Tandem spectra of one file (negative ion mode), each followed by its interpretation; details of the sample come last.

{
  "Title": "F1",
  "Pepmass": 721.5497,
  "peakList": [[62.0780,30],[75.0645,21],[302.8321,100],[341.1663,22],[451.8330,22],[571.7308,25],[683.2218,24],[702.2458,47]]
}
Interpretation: Best ion formula, uncertain: C38H78N2O8P-. Some main peaks are unassigned, so the spectrum may be mixed. RT 9.7 min. Energy setting: 30.

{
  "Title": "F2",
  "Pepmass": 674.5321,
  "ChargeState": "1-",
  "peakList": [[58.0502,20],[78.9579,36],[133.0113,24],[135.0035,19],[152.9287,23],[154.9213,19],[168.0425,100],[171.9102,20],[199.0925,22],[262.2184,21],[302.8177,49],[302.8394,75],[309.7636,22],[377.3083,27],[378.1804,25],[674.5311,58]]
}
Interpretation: Best ion formula, uncertain: C37H74N2O6P-. The selected precursor is its M+1 isotope peak. RT 9.8 min. Energy setting: 30.

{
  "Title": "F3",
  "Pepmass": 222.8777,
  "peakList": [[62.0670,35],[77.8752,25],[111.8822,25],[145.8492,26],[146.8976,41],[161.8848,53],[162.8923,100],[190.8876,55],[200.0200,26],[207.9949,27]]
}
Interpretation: Likely inorganic or metal-containing ion. Confidence 0.80. RT 9.8 min. Energy setting: 30.

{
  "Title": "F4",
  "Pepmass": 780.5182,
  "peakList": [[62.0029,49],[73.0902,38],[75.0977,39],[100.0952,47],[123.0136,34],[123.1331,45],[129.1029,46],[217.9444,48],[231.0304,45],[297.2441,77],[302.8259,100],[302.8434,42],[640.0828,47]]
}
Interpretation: Best ion formula, uncertain: C43H75NO9P-. This ion alone may not settle the call. Some main peaks are unassigned, so the spectrum may be mixed. RT 9.8 min. Energy setting: 30.

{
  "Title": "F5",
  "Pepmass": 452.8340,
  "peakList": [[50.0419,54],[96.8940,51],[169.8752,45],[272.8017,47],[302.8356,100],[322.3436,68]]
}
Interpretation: Likely inorganic or metal-containing ion. Confidence 0.65. RT 9.8 min. Energy setting: 30.

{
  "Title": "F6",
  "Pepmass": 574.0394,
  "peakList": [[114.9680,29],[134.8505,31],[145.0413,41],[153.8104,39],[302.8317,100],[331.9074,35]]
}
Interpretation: Likely inorganic or metal-containing ion. Confidence 0.65. RT 9.8 min. Energy setting: 30.

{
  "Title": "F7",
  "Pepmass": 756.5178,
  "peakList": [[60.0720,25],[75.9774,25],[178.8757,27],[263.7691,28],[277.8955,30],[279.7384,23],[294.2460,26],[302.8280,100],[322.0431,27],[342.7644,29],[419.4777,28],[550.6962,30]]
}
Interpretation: Best ion formula, uncertain: C41H75NO9P-. This ion alone may not settle the call. Some main peaks are unassigned, so the spectrum may be mixed. RT 9.8 min. Energy setting: 30.

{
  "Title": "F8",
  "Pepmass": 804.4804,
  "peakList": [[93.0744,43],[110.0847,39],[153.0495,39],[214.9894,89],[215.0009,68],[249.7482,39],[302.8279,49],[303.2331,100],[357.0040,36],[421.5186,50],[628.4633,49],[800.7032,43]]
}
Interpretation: Best ion formula, uncertain: C42H72NNaO10P-. This ion alone may not settle the call. RT 9.8 min. Energy setting: 30.

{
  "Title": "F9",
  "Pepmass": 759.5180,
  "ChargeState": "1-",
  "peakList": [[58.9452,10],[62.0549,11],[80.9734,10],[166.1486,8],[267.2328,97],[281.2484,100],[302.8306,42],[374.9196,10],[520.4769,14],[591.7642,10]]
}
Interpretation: C41H76O10P-; most likely C41H77O10P as [M-H]-. No structure assigned. Likely class: Glycerophospholipids. Confidence 0.82. RT 9.8 min. Energy setting: 30.
Peaks:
  267.2328 = C17H31O2-
  281.2484 = C18H33O2-

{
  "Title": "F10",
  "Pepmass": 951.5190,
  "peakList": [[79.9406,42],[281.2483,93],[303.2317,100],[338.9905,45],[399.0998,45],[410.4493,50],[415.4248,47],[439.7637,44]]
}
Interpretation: Probably PI 38:5, C47H81O13P, as [M-H+HCOONa]-. This ion alone may not settle the call. Confidence 0.90. RT 9.8 min. Energy setting: 30.
Peaks:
  281.2483 = C18H33O2-
  303.2317 = C20H31O2-

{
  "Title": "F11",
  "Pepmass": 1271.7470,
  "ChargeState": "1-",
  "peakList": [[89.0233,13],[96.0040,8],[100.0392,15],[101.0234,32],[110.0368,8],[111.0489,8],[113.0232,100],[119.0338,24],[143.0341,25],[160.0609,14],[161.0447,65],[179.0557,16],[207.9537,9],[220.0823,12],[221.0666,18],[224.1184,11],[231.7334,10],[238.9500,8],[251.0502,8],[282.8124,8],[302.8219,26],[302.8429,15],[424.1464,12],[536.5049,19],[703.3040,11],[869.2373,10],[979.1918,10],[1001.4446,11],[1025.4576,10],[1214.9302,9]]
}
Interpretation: Best ion formula, uncertain: C61H111N2O25-. RT 9.8 min. Energy setting: 30.

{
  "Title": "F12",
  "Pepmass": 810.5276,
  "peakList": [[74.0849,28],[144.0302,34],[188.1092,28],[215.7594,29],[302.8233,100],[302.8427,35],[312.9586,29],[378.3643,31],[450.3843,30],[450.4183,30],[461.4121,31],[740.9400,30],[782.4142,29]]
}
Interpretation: Best ion formula, uncertain: C44H77NO10P-. This ion alone may not settle the call. Some main peaks are unassigned, so the spectrum may be mixed. RT 9.9 min. Energy setting: 30.

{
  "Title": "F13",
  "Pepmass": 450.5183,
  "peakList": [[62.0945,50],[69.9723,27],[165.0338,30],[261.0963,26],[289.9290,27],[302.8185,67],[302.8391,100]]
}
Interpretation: Likely inorganic or metal-containing ion. Confidence 0.65. RT 9.9 min. Energy setting: 30.

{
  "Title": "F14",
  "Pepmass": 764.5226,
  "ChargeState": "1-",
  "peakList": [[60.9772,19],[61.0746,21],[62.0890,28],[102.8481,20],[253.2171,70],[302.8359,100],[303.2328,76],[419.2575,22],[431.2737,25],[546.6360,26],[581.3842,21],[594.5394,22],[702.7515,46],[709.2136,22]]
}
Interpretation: Best ion formula, uncertain: C43H75NO8P-. Some main peaks are unassigned, so the spectrum may be mixed. RT 9.9 min. Energy setting: 30.

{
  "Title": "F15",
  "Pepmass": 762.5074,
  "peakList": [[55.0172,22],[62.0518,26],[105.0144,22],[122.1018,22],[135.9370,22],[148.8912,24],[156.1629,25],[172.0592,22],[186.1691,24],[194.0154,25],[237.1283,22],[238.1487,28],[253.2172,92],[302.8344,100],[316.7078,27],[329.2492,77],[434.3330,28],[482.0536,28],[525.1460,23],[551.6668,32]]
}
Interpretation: Best ion formula, uncertain: C43H73NO8P-. Some main peaks are unassigned, so the spectrum may be mixed. RT 9.9 min. Energy setting: 30.

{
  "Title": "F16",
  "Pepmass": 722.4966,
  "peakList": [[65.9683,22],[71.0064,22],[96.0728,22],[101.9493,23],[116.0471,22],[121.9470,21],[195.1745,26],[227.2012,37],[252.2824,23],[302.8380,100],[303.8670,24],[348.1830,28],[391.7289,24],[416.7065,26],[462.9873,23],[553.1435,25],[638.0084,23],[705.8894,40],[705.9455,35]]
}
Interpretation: The ion is C37H73NO10P-. A better scan would help confirm this. Some main peaks are unassigned, so the spectrum may be mixed. RT 9.9 min. Energy setting: 30.

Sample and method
Acquired on: Thermo Q Exactive HF-X Orbitrap
Preparation in this study: Cells treated 24 h, MTBE/methanol lipid extraction with SPLASH LIPIDOMIX internal standard; reversed phase C30 LC, Q Exactive HF-X, polarity switching, MS 200-1400 m/z.
Method: data-dependent MS2, negative mode
Run type: pooled QC
Sample: material: Hep3B Cells; chromatography: Reversed phase; Thermo Accucore C30 (150 x 2.1mm,2.6um)
Study: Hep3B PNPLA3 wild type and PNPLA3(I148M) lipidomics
